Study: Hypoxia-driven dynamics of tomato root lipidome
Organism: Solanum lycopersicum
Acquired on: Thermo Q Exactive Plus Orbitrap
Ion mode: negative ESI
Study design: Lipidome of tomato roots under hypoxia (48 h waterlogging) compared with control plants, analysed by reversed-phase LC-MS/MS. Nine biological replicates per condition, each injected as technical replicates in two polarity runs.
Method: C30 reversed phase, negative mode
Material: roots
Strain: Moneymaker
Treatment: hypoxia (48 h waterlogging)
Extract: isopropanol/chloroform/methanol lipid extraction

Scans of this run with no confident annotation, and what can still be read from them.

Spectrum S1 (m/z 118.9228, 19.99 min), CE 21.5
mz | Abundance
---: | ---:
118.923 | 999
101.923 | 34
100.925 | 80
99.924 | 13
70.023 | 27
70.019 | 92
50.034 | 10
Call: Likely inorganic or metal-containing ion. A better scan would help confirm this. Confidence 0.78. The spectrum may be mixed.

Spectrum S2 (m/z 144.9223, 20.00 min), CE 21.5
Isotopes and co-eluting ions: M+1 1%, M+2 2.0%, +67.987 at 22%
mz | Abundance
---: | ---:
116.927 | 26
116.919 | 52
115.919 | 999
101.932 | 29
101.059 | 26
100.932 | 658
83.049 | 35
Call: Likely inorganic or metal-containing ion. Confidence 0.80.

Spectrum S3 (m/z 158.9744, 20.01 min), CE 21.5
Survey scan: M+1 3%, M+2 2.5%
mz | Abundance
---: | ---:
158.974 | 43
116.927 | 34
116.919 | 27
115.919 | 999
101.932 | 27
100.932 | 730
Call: Likely inorganic or metal-containing ion. Confidence 0.80.

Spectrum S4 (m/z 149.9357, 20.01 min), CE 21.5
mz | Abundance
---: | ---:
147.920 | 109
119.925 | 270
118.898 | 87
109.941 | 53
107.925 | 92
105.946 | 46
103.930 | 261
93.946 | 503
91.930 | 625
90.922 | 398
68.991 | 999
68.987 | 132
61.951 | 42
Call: Likely inorganic or metal-containing ion. Confidence 0.80.

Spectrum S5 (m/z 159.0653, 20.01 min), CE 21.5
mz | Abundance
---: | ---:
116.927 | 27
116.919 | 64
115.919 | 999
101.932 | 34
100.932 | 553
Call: Likely inorganic or metal-containing ion. Confidence 0.80. The spectrum may be mixed.

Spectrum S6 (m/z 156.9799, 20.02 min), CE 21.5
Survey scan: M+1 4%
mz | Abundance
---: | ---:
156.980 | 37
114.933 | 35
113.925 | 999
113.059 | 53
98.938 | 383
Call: Likely inorganic or metal-containing ion. Confidence 0.80.

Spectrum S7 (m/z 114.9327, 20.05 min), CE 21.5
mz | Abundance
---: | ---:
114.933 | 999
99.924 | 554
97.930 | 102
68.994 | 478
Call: Likely inorganic or metal-containing ion. A better scan would help confirm this. Confidence 0.78.

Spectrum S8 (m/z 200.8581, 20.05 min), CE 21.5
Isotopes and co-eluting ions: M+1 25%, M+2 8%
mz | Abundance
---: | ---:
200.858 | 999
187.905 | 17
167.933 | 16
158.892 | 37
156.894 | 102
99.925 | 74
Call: Likely inorganic or metal-containing ion. Confidence 0.65.
